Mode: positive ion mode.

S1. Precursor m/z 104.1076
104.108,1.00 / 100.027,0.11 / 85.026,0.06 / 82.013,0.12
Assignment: Best ion formula, uncertain: C5H14NO+. Elutes at 0.3 min.

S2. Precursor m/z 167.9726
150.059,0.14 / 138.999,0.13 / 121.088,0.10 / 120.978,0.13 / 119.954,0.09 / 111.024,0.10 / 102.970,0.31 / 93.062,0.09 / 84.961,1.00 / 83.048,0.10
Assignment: Likely calcium adduct ion: CaC5H4O4+. Elutes at 0.5 min.

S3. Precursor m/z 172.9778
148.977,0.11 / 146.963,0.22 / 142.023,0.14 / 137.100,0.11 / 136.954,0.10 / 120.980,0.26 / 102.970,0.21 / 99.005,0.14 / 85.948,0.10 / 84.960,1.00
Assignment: Reads as inorganic or metal-containing ion. A better scan would help confirm this. Elutes at 1.1 min.

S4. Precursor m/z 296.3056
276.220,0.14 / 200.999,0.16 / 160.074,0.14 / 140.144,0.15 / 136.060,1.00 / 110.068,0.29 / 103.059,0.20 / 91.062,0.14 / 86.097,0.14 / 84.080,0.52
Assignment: Fragments with one fitting formula: 140.144 C9H18N+, 86.097 C5H12N+, 84.080 C5H10N+. Often a marker: 84.080 (lysine or pipecolate immonium); isomers are possible. Elutes at 2.2 min.

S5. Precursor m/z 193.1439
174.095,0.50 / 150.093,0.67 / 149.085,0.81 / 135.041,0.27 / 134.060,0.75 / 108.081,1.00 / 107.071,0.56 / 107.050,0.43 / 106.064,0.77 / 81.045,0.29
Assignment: Fragments with one fitting formula: 107.071 C4H11O3+, 81.045 C4H5N2+. Elutes at 2.3 min.

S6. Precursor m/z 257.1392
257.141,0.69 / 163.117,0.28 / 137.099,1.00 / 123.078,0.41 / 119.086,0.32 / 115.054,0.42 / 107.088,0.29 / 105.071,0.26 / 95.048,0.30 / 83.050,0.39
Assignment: Best ion formula, uncertain: C13H21O5+. A better scan would help confirm this. Much of the strong signal is not assigned to this ion. Elutes at 2.4 min.

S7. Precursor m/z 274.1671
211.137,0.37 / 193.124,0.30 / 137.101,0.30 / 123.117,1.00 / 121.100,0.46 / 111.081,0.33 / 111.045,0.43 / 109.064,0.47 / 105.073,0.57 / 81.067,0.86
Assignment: No confident match or formula. Elutes at 2.4 min.

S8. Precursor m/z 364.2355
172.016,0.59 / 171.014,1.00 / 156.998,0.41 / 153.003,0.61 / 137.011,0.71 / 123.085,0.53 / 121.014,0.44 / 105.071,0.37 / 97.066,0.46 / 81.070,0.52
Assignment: Fragments with one fitting formula: 105.071 C8H9+, 81.070 C6H9+. Elutes at 2.5 min.

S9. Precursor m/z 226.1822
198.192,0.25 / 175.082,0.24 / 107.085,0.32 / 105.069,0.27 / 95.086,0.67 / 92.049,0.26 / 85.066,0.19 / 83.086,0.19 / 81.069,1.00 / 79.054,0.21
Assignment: Ion formula C13H24NO2+; adduct and structure open. A better scan would help confirm this. Elutes at 2.6 min.
Fragment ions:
- m/z 79.054 C6H7+
- m/z 81.069 C6H9+
- m/z 83.086 C6H11+
- m/z 85.066 C5H9O+
- m/z 92.049 C6H6N+
- m/z 95.086 C7H11+
- m/z 105.069 C8H9+
- m/z 107.085 C8H11+

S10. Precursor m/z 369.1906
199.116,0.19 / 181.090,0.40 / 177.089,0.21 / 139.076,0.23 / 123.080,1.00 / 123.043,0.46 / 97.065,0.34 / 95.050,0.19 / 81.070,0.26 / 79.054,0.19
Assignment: Unknown. Elutes at 2.6 min.

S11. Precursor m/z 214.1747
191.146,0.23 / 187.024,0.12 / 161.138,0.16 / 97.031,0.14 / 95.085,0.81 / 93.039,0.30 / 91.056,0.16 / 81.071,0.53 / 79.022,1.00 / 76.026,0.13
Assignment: No annotation. Elutes at 2.6 min.

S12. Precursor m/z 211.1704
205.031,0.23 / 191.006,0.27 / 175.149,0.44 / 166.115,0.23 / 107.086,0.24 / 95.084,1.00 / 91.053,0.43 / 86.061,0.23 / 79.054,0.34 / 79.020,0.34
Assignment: Best ion formula, uncertain: C13H23O2+. Much of the strong signal is not assigned to this ion. Elutes at 2.6 min.

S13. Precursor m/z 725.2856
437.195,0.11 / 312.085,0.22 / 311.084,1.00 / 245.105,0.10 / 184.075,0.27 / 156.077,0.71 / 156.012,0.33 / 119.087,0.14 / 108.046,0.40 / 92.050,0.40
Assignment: Fragments with one fitting formula: 119.087 C9H11+, 92.050 C6H6N+. Elutes at 2.8 min.

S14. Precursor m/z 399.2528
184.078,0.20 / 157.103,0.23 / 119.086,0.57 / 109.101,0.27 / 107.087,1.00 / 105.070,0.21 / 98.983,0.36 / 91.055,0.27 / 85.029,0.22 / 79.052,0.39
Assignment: Best ion formula, uncertain: C25H35O4+. Much of the strong signal is not assigned to this ion. Elutes at 3.2 min.

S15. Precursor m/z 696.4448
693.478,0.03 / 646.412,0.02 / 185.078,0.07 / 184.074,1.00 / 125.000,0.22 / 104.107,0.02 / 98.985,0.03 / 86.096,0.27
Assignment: Fragments with one fitting formula: 86.096 C5H12N+. Tentative formulas, best first: C39H63NNaO8+ (score 0.09, explains 86%). Elutes at 3.3 min.

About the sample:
Source: Mus musculus
MS platform: maXis
Study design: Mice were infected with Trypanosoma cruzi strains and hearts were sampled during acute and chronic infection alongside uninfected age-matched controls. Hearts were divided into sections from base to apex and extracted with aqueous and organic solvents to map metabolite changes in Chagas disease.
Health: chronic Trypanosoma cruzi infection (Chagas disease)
Material: heart tissue
Title: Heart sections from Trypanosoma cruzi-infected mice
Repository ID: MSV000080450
